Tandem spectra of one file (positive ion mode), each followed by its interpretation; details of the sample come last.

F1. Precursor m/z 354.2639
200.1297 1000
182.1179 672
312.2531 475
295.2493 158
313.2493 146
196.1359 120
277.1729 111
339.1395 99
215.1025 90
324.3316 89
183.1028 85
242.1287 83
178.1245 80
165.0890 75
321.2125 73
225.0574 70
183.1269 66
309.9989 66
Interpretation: Best ion formula, uncertain: C20H36NO4+. A better scan would help confirm this. RT 6.6 min.

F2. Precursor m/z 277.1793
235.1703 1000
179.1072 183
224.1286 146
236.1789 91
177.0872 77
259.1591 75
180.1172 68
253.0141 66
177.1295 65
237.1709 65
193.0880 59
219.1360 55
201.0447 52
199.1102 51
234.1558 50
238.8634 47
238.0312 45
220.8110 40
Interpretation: Ion formula C17H25O3+; adduct and structure open. A better scan would help confirm this. RT 6.8 min.

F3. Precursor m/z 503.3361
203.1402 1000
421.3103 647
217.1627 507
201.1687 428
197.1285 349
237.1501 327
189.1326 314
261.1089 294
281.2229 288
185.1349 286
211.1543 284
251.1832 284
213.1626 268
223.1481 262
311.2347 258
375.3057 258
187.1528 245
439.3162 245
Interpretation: Ion formula C30H47O6+; adduct and structure open. A better scan would help confirm this. Much of the strong signal is not assigned to this ion. RT 5.4 min.

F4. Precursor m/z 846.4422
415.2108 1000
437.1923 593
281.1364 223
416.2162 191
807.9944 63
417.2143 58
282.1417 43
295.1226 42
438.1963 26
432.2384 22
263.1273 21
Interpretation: Best ion formula, uncertain: C48H64NO12+. Another ion of the same compound would help confirm this. RT 5.8 min.

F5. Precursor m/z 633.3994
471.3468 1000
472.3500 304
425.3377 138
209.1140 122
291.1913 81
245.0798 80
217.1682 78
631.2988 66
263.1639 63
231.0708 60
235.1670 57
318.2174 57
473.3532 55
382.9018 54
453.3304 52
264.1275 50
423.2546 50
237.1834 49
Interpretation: C36H57O9+; most likely C36H56O9 as [M+H]+. No structure assigned. A better scan would help confirm this. Estimated probability 0.72. RT 5.4 min.
Peaks:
  m/z 471.3468 C30H47O4+
  m/z 263.1639 C16H23O3+
  m/z 245.0798 C14H13O4+
  m/z 231.0708 C6H15O9+

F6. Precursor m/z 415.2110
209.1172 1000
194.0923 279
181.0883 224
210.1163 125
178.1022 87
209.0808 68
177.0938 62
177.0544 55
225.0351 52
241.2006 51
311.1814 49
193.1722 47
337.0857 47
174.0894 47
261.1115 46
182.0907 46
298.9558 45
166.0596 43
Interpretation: C24H31O6+; most likely C24H30O6 as [M+H]+. No structure assigned. Estimated probability 0.78. RT 5.8 min.
Peaks:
  m/z 261.1115 C15H17O4+
  m/z 209.1172 C12H17O3+
  m/z 209.0808 C11H13O4+
  m/z 177.0544 C10H9O3+

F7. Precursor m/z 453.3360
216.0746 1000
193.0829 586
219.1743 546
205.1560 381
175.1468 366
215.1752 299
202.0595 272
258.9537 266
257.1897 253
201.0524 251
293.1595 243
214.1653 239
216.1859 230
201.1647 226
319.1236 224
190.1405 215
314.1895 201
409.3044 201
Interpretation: Best ion formula, uncertain: C30H45O3+. Much of the strong signal is not assigned to this ion. RT 5.6 min.

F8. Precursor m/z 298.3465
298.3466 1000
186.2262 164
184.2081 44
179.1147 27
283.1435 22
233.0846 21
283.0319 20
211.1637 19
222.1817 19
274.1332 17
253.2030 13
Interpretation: Best ion formula, uncertain: C20H44N+. RT 6.9 min.

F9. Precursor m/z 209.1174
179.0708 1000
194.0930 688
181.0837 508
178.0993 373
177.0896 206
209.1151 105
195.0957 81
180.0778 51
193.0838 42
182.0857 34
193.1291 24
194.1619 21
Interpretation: [M+H]+ of C12H16O3; best candidate, uncertain: alpha-Asarone, CC=Cc1cc(OC)c(OC)cc1OC. Estimated probability 0.52. RT 6.7 min.
Peaks:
  m/z 209.1151 C12H17O3+ (precursor)
  m/z 194.0930 C11H14O3+•
  m/z 179.0708 C10H11O3+ (C2H6 lost)
  m/z 178.0993 C11H14O2+•
Candidates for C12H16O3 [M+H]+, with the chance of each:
  alpha-Asarone, CC=Cc1cc(OC)c(OC)cc1OC (0.52)
  Isoelemicin, CC=Cc1cc(OC)c(OC)c(OC)c1 (0.26)
  1,2,3-trimethoxy-4-[(E)-prop-1-enyl]benzene, CC=Cc1ccc(OC)c(OC)c1OC (0.08)
  something else (0.14)

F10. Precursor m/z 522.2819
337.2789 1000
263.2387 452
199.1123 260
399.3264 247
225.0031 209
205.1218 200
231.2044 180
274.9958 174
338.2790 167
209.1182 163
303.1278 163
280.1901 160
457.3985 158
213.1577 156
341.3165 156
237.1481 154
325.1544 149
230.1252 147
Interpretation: Best ion formula, uncertain: C24H45NO9P+. A better scan would help confirm this. RT 6.1 min.

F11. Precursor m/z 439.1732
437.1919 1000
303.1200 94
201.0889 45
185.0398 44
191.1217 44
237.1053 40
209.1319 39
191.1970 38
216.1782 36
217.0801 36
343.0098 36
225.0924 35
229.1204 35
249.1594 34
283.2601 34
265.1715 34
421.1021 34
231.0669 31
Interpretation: Ion formula C23H28NaO7+; adduct and structure open. Another ion of the same compound would help confirm this. Much of the strong signal is not assigned to this ion. RT 5.8 min.

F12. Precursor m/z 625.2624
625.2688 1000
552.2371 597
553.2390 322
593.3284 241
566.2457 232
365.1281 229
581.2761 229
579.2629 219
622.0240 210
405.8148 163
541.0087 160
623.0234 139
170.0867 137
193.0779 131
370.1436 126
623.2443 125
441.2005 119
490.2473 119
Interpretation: Best ion formula, uncertain: C35H37N4O7+. A better scan would help confirm this. RT 6.9 min.

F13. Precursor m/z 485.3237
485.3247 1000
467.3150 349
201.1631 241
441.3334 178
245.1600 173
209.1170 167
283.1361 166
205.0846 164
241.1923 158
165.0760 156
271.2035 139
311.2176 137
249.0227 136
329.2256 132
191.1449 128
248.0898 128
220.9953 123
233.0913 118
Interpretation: Best ion formula, uncertain: C30H45O5+. A better scan would help confirm this. RT 5.9 min.

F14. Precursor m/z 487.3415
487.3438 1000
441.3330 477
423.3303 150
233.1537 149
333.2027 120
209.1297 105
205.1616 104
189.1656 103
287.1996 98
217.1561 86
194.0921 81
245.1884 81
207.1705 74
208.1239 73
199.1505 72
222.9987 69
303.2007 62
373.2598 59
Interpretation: Ion formula C30H47O5+; adduct and structure open. A better scan would help confirm this. RT 5.5 min.

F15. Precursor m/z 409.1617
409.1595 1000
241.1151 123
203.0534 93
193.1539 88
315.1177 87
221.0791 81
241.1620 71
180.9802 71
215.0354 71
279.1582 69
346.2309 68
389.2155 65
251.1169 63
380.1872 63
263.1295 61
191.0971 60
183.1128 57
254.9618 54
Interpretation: Best ion formula, uncertain: C22H26NaO6+. A better scan would help confirm this. RT 5.4 min.

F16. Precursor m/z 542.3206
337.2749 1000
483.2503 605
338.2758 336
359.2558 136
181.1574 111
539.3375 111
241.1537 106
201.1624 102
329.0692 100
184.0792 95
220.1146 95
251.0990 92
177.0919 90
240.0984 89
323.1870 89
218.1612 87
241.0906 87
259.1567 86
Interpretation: C26H50NNaO7P+; most likely C26H50NO7P as [M+Na]+. No structure assigned. RT 6.2 min.

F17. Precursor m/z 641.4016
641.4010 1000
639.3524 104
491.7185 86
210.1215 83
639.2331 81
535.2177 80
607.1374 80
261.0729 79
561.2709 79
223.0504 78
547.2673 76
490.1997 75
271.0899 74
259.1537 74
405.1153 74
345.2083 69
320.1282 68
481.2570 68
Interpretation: Ion formula C36H58NaO8+; adduct and structure open. A better scan would help confirm this. RT 6.3 min.

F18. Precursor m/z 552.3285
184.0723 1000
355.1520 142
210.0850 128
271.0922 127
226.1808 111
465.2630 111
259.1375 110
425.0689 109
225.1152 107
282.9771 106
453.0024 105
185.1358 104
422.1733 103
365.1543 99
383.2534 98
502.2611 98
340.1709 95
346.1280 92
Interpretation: Best ion formula, uncertain: C26H51NO9P+. Estimated probability 0.55. RT 5.4 min.
Peaks:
  m/z 355.1520 C14H28O8P+
  m/z 226.1808 C13H24NO2+
  m/z 225.1152 C15H15NO+•
  m/z 184.0723 C5H15NO4P+

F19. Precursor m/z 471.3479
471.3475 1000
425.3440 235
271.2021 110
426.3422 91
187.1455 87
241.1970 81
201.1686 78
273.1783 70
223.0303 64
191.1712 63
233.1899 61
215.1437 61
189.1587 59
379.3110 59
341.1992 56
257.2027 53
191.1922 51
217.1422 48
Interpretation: Ion formula C30H47O4+; adduct and structure open. A better scan would help confirm this. RT 6.7 min.

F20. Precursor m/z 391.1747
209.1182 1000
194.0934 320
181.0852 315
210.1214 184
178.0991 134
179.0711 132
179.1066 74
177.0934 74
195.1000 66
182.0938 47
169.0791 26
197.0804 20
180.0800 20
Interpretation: Best ion formula, uncertain: C21H27O7+. A better scan would help confirm this. RT 5.7 min.

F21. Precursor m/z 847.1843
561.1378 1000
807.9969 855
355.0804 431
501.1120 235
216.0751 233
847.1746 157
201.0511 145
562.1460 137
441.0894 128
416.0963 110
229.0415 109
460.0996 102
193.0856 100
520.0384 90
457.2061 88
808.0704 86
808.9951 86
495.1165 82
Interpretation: [M+Na]+ of C43H36O17; a weak lead is CC(=O)OC1C(COC(=O)C=Cc2ccc(O)cc2)OC(Oc2c(-c3ccc(O)cc3)oc3cc(O)cc(O)c3c2=O)C(OC(=O)C=Cc2ccc(O)cc2)C1OC(C)=O or something close to it. A better scan would help confirm this. Estimated probability 0.51. RT 5.7 min.
Peaks:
  m/z 847.1746 C43H36NaO17+ (precursor)
  m/z 460.0996 C22H20O11+•
  m/z 416.0963 C17H20O12+•
  m/z 355.0804 C19H15O7+
  m/z 216.0751 C11H13NaO3+•
  m/z 201.0511 C10H10NaO3+
  m/z 193.0856 C11H13O3+
Candidates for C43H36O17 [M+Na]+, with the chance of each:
  CC(=O)OC1C(COC(=O)C=Cc2ccc(O)cc2)OC(Oc2c(-c3ccc(O)cc3)oc3cc(O)cc(O)c3c2=O)C(OC(=O)C=Cc2ccc(O)cc2)C1OC(C)=O (0.27)
  CC(=O)OC1C(Oc2c(-c3ccc(O)cc3)oc3cc(O)cc(O)c3c2=O)OC(COC(=O)C=Cc2ccc(O)cc2)C(OC(=O)C=Cc2ccc(O)cc2)C1OC(C)=O (0.10)
  CC(=O)OCC1OC(Oc2c(-c3ccc(O)cc3)oc3cc(O)cc(O)c3c2=O)C(OC(=O)C=Cc2ccc(O)cc2)C(OC(C)=O)C1OC(=O)C=Cc1ccc(O)cc1 (0.09)
  something else (0.54)

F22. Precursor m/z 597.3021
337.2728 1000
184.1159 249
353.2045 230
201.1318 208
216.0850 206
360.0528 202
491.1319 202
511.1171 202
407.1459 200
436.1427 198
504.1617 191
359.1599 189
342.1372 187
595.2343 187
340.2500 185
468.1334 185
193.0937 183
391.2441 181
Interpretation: Best ion formula, uncertain: C27H50O12P+. A better scan would help confirm this. Much of the strong signal is not assigned to this ion. RT 6.0 min.

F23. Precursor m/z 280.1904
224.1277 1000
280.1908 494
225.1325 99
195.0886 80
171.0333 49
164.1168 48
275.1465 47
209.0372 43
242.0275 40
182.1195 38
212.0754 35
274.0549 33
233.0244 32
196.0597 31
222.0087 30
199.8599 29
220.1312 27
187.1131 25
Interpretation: C16H26NO3+; most likely C16H25NO3 as [M+H]+. No structure assigned. A better scan would help confirm this. Estimated probability 0.72. RT 6.5 min.
Peaks:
  m/z 280.1908 C16H26NO3+ (precursor)
  m/z 224.1277 C12H18NO3+ (C4H8 lost)

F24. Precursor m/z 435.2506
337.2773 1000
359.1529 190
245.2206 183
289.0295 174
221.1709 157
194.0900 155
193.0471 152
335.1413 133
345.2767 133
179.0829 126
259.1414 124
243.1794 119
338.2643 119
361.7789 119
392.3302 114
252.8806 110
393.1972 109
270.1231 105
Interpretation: Best ion formula, uncertain: C21H40O7P+. Much of the strong signal is not assigned to this ion. RT 6.6 min.

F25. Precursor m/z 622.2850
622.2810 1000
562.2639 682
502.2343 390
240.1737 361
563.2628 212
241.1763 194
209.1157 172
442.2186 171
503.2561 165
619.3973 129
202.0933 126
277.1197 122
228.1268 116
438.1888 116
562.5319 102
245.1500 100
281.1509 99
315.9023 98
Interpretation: Best ion formula, uncertain: C29H45NNaO12+. A better scan would help confirm this. Estimated probability 0.71. RT 5.9 min.
Peaks:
  m/z 622.2810 C29H45NNaO12+ (precursor)
  m/z 442.2186 C23H33NNaO6+
  m/z 438.1888 C22H30O9+•
  m/z 281.1509 C17H22NaO2+
  m/z 277.1197 C17H18NaO2+
  m/z 245.1500 C14H22NaO2+
  m/z 241.1763 C12H26NaO3+
  m/z 240.1737 C17H22N+

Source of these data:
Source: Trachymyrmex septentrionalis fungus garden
Acquired on: maXis
Study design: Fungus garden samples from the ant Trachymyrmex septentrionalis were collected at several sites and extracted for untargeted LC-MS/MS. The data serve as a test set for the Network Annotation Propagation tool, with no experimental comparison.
Method: C18 reversed phase, ESI, maXis Q-TOF
Material: fungus garden
Extract: dichloromethane/methanol
Dataset: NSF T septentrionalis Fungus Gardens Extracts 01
